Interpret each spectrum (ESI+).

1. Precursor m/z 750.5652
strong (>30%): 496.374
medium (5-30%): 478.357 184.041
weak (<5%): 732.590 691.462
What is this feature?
Tentative composition C40H81NO9P+. This scan alone may not settle the call. tR 15.9 min.

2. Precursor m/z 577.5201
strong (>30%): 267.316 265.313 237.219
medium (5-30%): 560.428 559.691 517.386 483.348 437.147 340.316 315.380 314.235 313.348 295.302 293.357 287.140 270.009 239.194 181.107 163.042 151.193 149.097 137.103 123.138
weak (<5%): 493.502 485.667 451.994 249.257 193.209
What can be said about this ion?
Tentative composition C37H69O4+. Some main peaks are unassigned, so the spectrum may be mixed. tR 15.8 min.

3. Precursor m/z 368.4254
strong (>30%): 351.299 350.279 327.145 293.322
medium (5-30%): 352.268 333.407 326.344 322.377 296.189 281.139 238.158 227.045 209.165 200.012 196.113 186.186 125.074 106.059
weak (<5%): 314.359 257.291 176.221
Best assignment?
Tentative composition C25H54N+. Some main peaks are unassigned, so the spectrum may be mixed. tR 15.4 min.

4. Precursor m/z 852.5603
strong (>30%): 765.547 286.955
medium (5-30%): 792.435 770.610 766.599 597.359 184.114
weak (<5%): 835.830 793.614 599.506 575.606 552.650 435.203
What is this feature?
Tentative composition C43H83NO13P+. Another ion of the same compound would help confirm this. Some main peaks are unassigned, so the spectrum may be mixed. tR 15.0 min.

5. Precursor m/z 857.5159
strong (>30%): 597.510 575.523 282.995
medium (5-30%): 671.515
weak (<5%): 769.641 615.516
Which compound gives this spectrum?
Tentative composition C43H79NaO13P+. This scan alone may not settle the call. tR 15.1 min.

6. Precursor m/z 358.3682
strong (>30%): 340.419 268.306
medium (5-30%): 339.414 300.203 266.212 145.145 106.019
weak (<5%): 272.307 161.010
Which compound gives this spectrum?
Ion formula C22H48NO2+; adduct and structure open. This scan alone may not settle the call. Some main peaks are unassigned, so the spectrum may be mixed. tR 15.1 min.

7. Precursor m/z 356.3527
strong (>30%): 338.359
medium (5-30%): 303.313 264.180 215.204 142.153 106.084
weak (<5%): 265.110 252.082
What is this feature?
Ion formula C22H46NO2+; adduct and structure open. Some main peaks are unassigned, so the spectrum may be mixed. tR 15.4 min.

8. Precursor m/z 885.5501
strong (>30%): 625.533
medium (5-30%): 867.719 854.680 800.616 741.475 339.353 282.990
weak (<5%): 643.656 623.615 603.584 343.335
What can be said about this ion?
Tentatively the lipid PI 38:5 (C47H81O13P, [M+H]+). This scan alone may not settle the call. tR 15.5 min.

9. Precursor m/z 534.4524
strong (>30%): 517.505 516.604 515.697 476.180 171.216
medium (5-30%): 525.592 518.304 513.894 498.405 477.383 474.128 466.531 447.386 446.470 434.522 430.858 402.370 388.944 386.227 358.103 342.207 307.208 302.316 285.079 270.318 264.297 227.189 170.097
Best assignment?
Tentative composition C33H60NO4+. This scan alone may not settle the call. Some main peaks are unassigned, so the spectrum may be mixed. tR 15.5 min.

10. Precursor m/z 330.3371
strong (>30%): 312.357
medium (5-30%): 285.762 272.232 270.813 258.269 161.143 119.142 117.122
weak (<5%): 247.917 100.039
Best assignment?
Tentative composition C20H44NO2+. Some main peaks are unassigned, so the spectrum may be mixed. tR 15.6 min.

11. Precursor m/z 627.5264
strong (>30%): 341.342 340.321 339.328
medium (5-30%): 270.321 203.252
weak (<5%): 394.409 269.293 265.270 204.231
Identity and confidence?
Tentative composition C41H69O4+. What was isolated is the M+2 isotope of that ion. tR 15.5 min.

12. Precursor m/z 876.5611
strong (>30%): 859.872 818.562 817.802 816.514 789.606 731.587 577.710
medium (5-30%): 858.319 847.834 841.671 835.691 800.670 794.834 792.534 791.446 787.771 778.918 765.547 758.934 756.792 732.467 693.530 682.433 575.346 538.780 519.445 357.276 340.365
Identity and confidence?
Tentative composition C45H83NO13P+. tR 15.1 min.

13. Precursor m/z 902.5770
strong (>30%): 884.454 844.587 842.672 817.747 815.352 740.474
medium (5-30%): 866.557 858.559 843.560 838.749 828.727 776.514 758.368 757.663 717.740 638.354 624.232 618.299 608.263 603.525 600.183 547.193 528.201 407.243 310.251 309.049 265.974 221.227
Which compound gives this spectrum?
Tentative composition C47H85NO13P+. Some main peaks are unassigned, so the spectrum may be mixed. tR 15.3 min.

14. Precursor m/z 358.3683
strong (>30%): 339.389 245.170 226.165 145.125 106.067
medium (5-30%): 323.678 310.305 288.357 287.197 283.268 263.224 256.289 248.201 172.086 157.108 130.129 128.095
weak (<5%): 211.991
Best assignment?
Tentative composition C22H48NO2+. tR 15.4 min.

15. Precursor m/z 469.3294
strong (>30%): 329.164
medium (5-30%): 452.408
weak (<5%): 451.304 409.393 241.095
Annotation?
Tentative composition C28H46NaO4+. This scan alone may not settle the call. Some main peaks are unassigned, so the spectrum may be mixed. tR 15.0 min.

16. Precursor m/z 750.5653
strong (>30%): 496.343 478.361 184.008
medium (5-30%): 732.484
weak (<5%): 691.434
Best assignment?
Tentative composition C40H81NO9P+. This scan alone may not settle the call. tR 15.3 min.

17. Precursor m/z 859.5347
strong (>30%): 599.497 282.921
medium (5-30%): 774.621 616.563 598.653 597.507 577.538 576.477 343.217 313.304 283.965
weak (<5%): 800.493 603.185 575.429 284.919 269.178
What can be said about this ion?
Likely formula C45H79O13P ([M+H]+, ion C45H80O13P+). tR 15.2 min.

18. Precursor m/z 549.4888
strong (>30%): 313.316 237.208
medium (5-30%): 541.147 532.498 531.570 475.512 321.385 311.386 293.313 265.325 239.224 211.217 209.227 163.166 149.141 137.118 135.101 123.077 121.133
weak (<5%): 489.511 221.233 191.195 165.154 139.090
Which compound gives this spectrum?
Ion formula C35H65O4+; adduct and structure open. This scan alone may not settle the call. Some main peaks are unassigned, so the spectrum may be mixed. tR 15.2 min.

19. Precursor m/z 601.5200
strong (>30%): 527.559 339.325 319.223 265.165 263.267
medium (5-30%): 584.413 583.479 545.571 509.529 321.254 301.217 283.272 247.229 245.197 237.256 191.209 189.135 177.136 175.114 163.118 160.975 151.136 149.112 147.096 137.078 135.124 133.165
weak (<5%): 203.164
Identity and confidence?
Tentative composition C39H69O4+. This scan alone may not settle the call. Some main peaks are unassigned, so the spectrum may be mixed. tR 15.7 min.

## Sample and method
Species: Homo sapiens
Instrument: LTQ Orbitrap Velos
Study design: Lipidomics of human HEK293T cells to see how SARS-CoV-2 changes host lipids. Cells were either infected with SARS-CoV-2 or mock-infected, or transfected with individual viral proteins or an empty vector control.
Time: 48 h
Strain: HEK293T
Treatment: viral protein NSP2 plasmid
Material: cells
Title: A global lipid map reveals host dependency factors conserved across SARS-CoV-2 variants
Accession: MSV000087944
